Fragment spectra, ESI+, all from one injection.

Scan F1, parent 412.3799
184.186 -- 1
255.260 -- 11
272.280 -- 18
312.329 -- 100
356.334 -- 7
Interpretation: Candidate ion formulas, none certain: C25H50NO3+, score 0.60. The first would be C25H49NO3 as [M+H]+. tR 763 s.

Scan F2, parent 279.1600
91.009 -- 2
104.087 -- 2
121.101 -- 3
123.081 -- 2
131.142 -- 2
137.096 -- 2
139.114 -- 2
149.024 -- 100 = C8H5O3+ loss of C8H18O
215.193 -- 2
221.116 -- 2
233.152 -- 2
243.139 -- 2
261.221 -- 2
279.157 -- 14 = C16H23O4+ (precursor)
Interpretation: Tentatively Dibutyl phthalate, CCCCOC(=O)c1ccccc1C(=O)OCCCC or a related isomer (C16H22O4, [M+H]+). Class: Benzene and substituted derivatives. (p = 0.51). tR 779 s.
Chance of each structure for C16H22O4 [M+H]+: Dibutyl phthalate, CCCCOC(=O)c1ccccc1C(=O)OCCCC (51%) | Diisobutyl phthalate, CC(C)COC(=O)c1ccccc1C(=O)OCC(C)C (7%) | MEHP, CCCCC(CC)COC(=O)c1ccccc1C(=O)O (5%) | something else (37%)

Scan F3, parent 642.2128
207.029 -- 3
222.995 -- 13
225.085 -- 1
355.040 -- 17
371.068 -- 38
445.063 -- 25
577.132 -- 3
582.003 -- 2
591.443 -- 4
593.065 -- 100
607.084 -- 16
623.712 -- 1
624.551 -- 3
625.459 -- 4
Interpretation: Likely siloxane background ion. A better scan would help confirm this. (p = 0.93). tR 779 s.

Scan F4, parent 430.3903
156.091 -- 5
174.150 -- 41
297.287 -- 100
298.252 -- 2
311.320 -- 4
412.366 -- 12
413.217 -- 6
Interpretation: Ion formula C25H52NO4+; adduct and structure open. A better scan would help confirm this. tR 740 s.

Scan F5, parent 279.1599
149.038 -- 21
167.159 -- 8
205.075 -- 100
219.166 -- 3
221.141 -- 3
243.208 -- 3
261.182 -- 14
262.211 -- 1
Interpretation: Ion formula C16H23O4+; adduct and structure open. A better scan would help confirm this. Much of the strong signal is not assigned to this ion. tR 738 s.

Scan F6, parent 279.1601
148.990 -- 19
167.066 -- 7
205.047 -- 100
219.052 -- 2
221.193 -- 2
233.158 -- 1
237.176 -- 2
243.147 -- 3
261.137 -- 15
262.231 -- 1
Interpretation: Ion formula C16H23O4+; adduct and structure open. A better scan would help confirm this. Much of the strong signal is not assigned to this ion. tR 758 s.

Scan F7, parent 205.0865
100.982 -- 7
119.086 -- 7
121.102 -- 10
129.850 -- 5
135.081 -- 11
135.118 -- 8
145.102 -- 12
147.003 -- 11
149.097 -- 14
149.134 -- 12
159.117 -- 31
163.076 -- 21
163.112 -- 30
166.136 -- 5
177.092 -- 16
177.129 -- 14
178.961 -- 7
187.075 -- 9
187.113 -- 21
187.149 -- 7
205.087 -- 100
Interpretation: Best ion formula, uncertain: C12H13O3+. A better scan would help confirm this. tR 764 s.

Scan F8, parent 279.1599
109.101 -- 4
128.151 -- 2
137.097 -- 3
137.938 -- 2
149.024 -- 100 = C8H5O3+ loss of C8H18O
151.112 -- 2
162.844 -- 2
175.113 -- 3
191.105 -- 3
191.847 -- 2
219.103 -- 3
243.143 -- 2
261.111 -- 2
261.149 -- 2
261.182 -- 2
261.220 -- 4
269.056 -- 2
279.158 -- 24 = C16H23O4+ (precursor)
Interpretation: Tentatively Dibutyl phthalate, CCCCOC(=O)c1ccccc1C(=O)OCCCC or a related isomer (C16H22O4, [M+H]+). Class: Benzene and substituted derivatives. (p = 0.50). tR 737 s.
Chance of each structure for C16H22O4 [M+H]+: Dibutyl phthalate, CCCCOC(=O)c1ccccc1C(=O)OCCCC (50%) | Diisobutyl phthalate, CC(C)COC(=O)c1ccccc1C(=O)OCC(C)C (7%) | MEHP, CCCCC(CC)COC(=O)c1ccccc1C(=O)O (5%) | something else (38%)

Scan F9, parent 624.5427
99.117 -- 1
117.091 -- 4
131.071 -- 2
133.087 -- 100
135.102 -- 1
139.148 -- 1
141.164 -- 3
151.097 -- 1
177.113 -- 33
195.124 -- 3
221.139 -- 6
239.150 -- 7 = C10H23O6+
273.244 -- 2
283.176 -- 8 = C12H27O7+
327.203 -- 29 = C14H31O8+
467.360 -- 2
624.549 -- 2 = C34H74NO8+ (precursor)
Interpretation: Best ion formula, uncertain: C34H74NO8+. (p = 0.52). tR 755 s.
Chance of each structure for C34H70O8 [M+NH4]+: CCCCCCCCCCOCCOCCOCCOCCOCCOCCOCCOCCCCCCCCCC (29%) | something else (71%)

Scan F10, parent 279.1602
109.102 -- 3
123.080 -- 3
140.980 -- 2
149.024 -- 100 = C8H5O3+ loss of C8H18O
161.135 -- 2
179.872 -- 2
191.108 -- 3
261.149 -- 2
261.184 -- 3
279.158 -- 24 = C16H23O4+ (precursor)
Interpretation: Tentatively Dibutyl phthalate, CCCCOC(=O)c1ccccc1C(=O)OCCCC or a related isomer (C16H22O4, [M+H]+). Class: Benzene and substituted derivatives. (p = 0.51). tR 767 s.
Chance of each structure for C16H22O4 [M+H]+: Dibutyl phthalate, CCCCOC(=O)c1ccccc1C(=O)OCCCC (51%) | Diisobutyl phthalate, CC(C)COC(=O)c1ccccc1C(=O)OCC(C)C (7%) | MEHP, CCCCC(CC)COC(=O)c1ccccc1C(=O)O (5%) | something else (37%)

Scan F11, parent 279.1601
97.920 -- 2
111.044 -- 2
121.061 -- 2
121.102 -- 3
123.080 -- 5 = C8H11O+ loss of C8H12O3
149.024 -- 100 = C8H5O3+ loss of C8H18O
181.846 -- 2
191.106 -- 3
219.101 -- 2
242.132 -- 2
259.268 -- 2
261.111 -- 3
263.814 -- 2
279.158 -- 20 = C16H23O4+ (precursor)
Interpretation: Ion C16H23O4+, likely [M+H]+ of C16H22O4; structure open. Class: Benzene and substituted derivatives. (p = 0.97). tR 757 s.
Chance of each structure for C16H22O4 [M+H]+: Dibutyl phthalate, CCCCOC(=O)c1ccccc1C(=O)OCCCC (30%) | Diisobutyl phthalate, CC(C)COC(=O)c1ccccc1C(=O)OCC(C)C (17%) | something else (53%)

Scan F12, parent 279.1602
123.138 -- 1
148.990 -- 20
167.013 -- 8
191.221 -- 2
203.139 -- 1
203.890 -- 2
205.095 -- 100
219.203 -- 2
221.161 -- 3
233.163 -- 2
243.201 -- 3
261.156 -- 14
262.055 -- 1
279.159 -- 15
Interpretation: Best ion formula, uncertain: C16H23O4+. A better scan would help confirm this. Much of the strong signal is not assigned to this ion. tR 768 s.

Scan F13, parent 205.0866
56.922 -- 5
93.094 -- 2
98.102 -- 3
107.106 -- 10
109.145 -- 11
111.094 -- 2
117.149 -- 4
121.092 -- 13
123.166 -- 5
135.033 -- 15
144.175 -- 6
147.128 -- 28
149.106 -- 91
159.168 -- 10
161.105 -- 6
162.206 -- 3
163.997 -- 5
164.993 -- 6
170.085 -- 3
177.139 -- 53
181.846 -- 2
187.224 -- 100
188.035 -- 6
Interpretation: Ion formula C12H13O3+; adduct and structure open. A better scan would help confirm this. Much of the strong signal is not assigned to this ion. tR 776 s.

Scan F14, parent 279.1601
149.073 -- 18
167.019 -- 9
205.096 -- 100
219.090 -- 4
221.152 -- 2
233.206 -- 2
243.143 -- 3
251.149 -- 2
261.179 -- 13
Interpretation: Ion formula C16H23O4+; adduct and structure open. A better scan would help confirm this. Much of the strong signal is not assigned to this ion. tR 748 s.

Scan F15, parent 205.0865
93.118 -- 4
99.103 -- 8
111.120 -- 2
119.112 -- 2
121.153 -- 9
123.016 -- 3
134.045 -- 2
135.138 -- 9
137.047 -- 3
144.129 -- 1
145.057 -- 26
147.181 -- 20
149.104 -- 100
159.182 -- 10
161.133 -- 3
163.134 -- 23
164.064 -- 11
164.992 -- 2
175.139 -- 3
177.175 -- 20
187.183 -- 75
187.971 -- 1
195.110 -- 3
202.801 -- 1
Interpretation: Best ion formula, uncertain: C12H13O3+. A better scan would help confirm this. Much of the strong signal is not assigned to this ion. tR 765 s.

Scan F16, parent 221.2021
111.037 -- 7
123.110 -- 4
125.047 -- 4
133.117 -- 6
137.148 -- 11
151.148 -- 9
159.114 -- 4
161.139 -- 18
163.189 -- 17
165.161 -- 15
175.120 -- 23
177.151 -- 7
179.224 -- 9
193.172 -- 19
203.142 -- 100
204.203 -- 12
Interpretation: Losses from the precursor: C2H4 to 193.172. By mass alone: 151.148 C11H19+. tR 760 s.

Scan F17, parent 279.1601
91.048 -- 2
95.086 -- 2
99.899 -- 2
109.064 -- 2
109.101 -- 3
111.044 -- 3
121.102 -- 3
123.081 -- 2
137.097 -- 4
149.024 -- 100 = C8H5O3+ loss of C8H18O
151.109 -- 2
191.105 -- 3
219.140 -- 2
229.784 -- 2
233.155 -- 3
261.114 -- 2
261.149 -- 3
272.102 -- 2
279.157 -- 23 = C16H23O4+ (precursor)
Interpretation: Tentatively Dibutyl phthalate, CCCCOC(=O)c1ccccc1C(=O)OCCCC or a related isomer (C16H22O4, [M+H]+). Class: Benzene and substituted derivatives. (p = 0.50). tR 747 s.
Chance of each structure for C16H22O4 [M+H]+: Dibutyl phthalate, CCCCOC(=O)c1ccccc1C(=O)OCCCC (50%) | Diisobutyl phthalate, CC(C)COC(=O)c1ccccc1C(=O)OCC(C)C (7%) | MEHP, CCCCC(CC)COC(=O)c1ccccc1C(=O)O (5%) | something else (38%)

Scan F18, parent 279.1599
95.086 -- 2
121.101 -- 3
149.024 -- 100 = C8H5O3+ loss of C8H18O
221.115 -- 3
233.119 -- 4
250.755 -- 2
261.112 -- 3
261.150 -- 3
279.157 -- 21 = C16H23O4+ (precursor)
Interpretation: Ion C16H23O4+, likely [M+H]+ of C16H22O4; structure open. Class: Benzene and substituted derivatives. (p = 0.96). tR 727 s.
Chance of each structure for C16H22O4 [M+H]+: Dibutyl phthalate, CCCCOC(=O)c1ccccc1C(=O)OCCCC (30%) | Diisobutyl phthalate, CC(C)COC(=O)c1ccccc1C(=O)OCC(C)C (11%) | MEHP, CCCCC(CC)COC(=O)c1ccccc1C(=O)O (7%) | Octyl hydrogen phthalate, CCCCCCCCOC(=O)c1ccccc1C(=O)O (5%) | something else (47%)

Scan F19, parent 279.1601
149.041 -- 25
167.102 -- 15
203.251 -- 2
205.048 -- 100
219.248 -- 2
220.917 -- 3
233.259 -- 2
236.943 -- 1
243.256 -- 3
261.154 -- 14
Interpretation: Best ion formula, uncertain: C16H23O4+. A better scan would help confirm this. Much of the strong signal is not assigned to this ion. tR 719 s.

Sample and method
Organism or sample type: Homo sapiens
Acquired on: LTQ Velos ETD
Method: LC-MS/MS lipidomics, positive mode
Clinical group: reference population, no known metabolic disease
Material: cerebrospinal fluid
Project: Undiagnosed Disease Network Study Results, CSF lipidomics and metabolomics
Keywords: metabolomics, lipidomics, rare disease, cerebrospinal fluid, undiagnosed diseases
